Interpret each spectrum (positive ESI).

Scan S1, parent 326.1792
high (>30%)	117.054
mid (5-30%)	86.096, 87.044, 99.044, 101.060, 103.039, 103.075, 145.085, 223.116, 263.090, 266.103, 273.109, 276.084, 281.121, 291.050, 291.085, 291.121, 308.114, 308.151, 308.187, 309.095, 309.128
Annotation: Neutral losses: C2H7N to 281.121. Small ions: 145.085 C7H13O3+, 117.054 C5H9O3+, 103.075 C5H11O2+, 103.039 C4H7O3+, 101.060 C5H9O2+, 99.044 C5H7O2+, 87.044 C4H7O2+, 86.096 C5H12N+. Possible markers: 86.096 (leucine or isoleucine immonium). Ranked ion formulas (unconfirmed): C13H28NO8+ (54% of fragment height). It comes off at 205 s.

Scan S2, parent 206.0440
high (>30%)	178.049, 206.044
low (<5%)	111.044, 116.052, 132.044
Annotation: [M+H]+ of C10H7NO4; best candidate, uncertain: xanthurenic acid, O=C(O)c1cc(O)c2cccc(O)c2n1. Likely class: Quinolines and derivatives. Confidence 0.65. It comes off at 158 s.
Peaks:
206.044 = precursor
178.049 = C9H8NO3+ loss of CO
132.044 = C8H6NO+ loss of C2H2O3
Candidates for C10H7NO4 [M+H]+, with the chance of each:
xanthurenic acid, O=C(O)c1cc(O)c2cccc(O)c2n1 (0.65)
other (0.35)

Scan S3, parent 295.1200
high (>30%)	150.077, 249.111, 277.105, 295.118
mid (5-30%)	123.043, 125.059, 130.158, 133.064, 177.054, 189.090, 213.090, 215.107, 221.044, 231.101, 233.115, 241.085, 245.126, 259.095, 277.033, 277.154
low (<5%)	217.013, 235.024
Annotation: Small ions: 125.059 C7H9O2+, 123.043 C7H7O2+. It comes off at 172 s.

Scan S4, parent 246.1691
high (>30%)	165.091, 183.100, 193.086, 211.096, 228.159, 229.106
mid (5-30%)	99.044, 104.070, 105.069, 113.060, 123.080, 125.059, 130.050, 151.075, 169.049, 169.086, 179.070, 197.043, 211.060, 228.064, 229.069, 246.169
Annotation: Tentative composition C12H24NO4+. Confidence 0.88. It comes off at 189 s.
Peaks:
246.169 = precursor
228.159 = C12H22NO3+ loss of H2O
183.100 = C10H15O3+ loss of C2H9NO
169.086 = C9H13O3+ loss of C3H11NO
165.091 = C10H13O2+ loss of C2H11NO2
151.075 = C9H11O2+ loss of C3H13NO2
130.050 = C5H8NO3+ loss of C7H16O
125.059 = C7H9O2+ loss of C5H15NO2
123.080 = C8H11O+ loss of C4H13NO3
113.060 = C6H9O2+ loss of C6H15NO2
105.069 = C8H9+ loss of C4H15NO4
104.070 = C4H10NO2+ loss of C8H14O2
99.044 = C5H7O2+ loss of C7H17NO2

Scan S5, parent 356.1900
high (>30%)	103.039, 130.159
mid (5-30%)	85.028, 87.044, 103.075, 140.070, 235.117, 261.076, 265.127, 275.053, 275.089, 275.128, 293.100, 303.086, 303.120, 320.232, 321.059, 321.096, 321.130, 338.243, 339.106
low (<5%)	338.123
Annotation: Neutral losses: C3H9NO2 to 265.127. Small ions: 140.070 C7H10NO2+, 130.159 C8H20N+, 103.075 C5H11O2+, 103.039 C4H7O3+, 87.044 C4H7O2+, 85.028 C4H5O2+. Ranked ion formulas (unconfirmed): C14H30NO9+ (50% of fragment height). It comes off at 178 s.

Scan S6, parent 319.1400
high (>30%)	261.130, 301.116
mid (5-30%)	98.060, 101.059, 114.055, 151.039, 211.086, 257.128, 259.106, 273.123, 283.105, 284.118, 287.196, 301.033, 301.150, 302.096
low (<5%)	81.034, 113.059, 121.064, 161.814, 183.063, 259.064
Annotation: Small ions: 114.055 C5H8NO2+, 101.059 C5H9O2+, 98.060 C5H8NO+. It comes off at 171 s.

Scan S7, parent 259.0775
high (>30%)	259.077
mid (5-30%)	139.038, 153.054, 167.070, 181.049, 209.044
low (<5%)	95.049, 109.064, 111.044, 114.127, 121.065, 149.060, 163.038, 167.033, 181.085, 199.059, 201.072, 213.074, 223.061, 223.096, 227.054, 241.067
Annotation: Tentative composition C9H16NaO7+. Confidence 0.72. It comes off at 177 s.
Peaks:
259.077 = precursor
241.067 = C9H14NaO6+ loss of H2O
201.072 = C7H14NaO5+ loss of C2H2O2
199.059 = C9H11O5+ loss of H5NaO2
181.049 = C9H9O4+ loss of H7NaO3
167.070 = C9H11O3+ loss of H5NaO4
167.033 = C8H7O4+ loss of CH9NaO3
163.038 = C9H7O3+ loss of H9NaO4
153.054 = C8H9O3+ loss of CH7NaO4
139.038 = C7H7O3+ loss of C2H9NaO4
121.065 = C8H9O+ loss of CH7NaO6
111.044 = C6H7O2+ loss of C3H9NaO5
109.064 = C7H9O+ loss of C2H7NaO6
95.049 = C6H7O+ loss of C3H9NaO6

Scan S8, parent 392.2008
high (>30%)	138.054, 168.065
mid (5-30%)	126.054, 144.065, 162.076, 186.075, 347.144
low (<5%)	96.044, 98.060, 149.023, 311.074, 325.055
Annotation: Neutral losses: C2H7N to 347.144. Small ions: 168.065 C8H10NO3+, 162.076 C6H12NO4+, 144.065 C6H10NO3+, 138.054 C7H8NO2+, 126.054 C6H8NO2+. It comes off at 151 s.

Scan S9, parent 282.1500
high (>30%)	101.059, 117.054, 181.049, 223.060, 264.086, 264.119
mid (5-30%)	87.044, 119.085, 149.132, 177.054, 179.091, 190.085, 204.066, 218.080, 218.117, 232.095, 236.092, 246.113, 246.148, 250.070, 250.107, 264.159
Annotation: Small ions: 149.132 C11H17+, 119.085 C9H11+, 101.059 C5H9O2+, 87.044 C4H7O2+. It comes off at 175 s.

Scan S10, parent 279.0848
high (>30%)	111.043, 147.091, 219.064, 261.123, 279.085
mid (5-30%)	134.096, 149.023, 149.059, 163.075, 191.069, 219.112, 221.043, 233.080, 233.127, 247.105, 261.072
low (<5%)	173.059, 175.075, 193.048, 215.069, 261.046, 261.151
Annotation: Tentative composition C14H15O6+. It comes off at 179 s.

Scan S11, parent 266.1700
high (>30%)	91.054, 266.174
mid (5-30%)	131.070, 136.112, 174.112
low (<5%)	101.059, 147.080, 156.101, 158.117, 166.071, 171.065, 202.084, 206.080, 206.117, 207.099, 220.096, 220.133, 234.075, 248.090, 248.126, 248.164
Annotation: Small ions: 174.112 C8H16NO3+, 136.112 C9H14N+, 131.070 C6H11O3+, 101.059 C5H9O2+, 91.054 C7H7+. Possible markers: 91.054 (benzyl or tropylium). Ranked ion formulas (unconfirmed): C10H24N3O5+ (53% of fragment height). It comes off at 155 s.

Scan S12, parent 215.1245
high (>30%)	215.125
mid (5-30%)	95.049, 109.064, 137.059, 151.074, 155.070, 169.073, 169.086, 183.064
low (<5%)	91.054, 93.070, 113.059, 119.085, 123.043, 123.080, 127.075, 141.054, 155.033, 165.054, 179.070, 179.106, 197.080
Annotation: Composition C9H20NaO4+; not identified further. Another ion of the same compound would help confirm this. It comes off at 203 s.

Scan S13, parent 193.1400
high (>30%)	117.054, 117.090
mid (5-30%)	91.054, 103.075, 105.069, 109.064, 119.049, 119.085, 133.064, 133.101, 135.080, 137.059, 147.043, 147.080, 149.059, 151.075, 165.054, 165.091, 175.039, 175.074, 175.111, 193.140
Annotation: Small ions: 117.090 C6H13O2+. It comes off at 196 s.

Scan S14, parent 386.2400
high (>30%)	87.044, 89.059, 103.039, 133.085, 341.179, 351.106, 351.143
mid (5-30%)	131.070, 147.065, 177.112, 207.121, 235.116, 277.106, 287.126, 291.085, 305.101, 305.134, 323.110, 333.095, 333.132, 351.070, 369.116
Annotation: Small ions: 147.065 C6H11O4+, 133.085 C6H13O3+, 131.070 C6H11O3+, 103.039 C4H7O3+, 89.059 C4H9O2+, 87.044 C4H7O2+. Possible markers: 133.085 (polyethylene glycol unit), 89.059 (polyethylene glycol unit). It comes off at 200 s.

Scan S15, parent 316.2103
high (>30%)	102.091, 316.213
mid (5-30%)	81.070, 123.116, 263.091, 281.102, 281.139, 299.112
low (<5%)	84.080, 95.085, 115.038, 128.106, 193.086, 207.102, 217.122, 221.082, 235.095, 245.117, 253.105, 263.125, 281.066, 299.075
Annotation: C16H30NO5+; most likely C16H29NO5 as [M+H]+. No structure assigned. Confidence 0.86. It comes off at 198 s.
Peaks:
316.213 = precursor
123.116 = C9H15+ loss of C7H15NO5
115.038 = C5H7O3+
102.091 = C5H12NO+
84.080 = C5H10N+
81.070 = C6H9+

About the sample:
Source given for the study: environmental samples
MS platform: Q Exactive
Study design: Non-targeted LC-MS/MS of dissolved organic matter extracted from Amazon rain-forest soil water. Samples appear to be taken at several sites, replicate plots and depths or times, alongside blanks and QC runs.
This injection: method: C18 reverse phase, positive mode, Q Exactive; extract: solid phase extraction (PPL), methanol; material: soil dissolved organic matter
Data set: Soil DOM
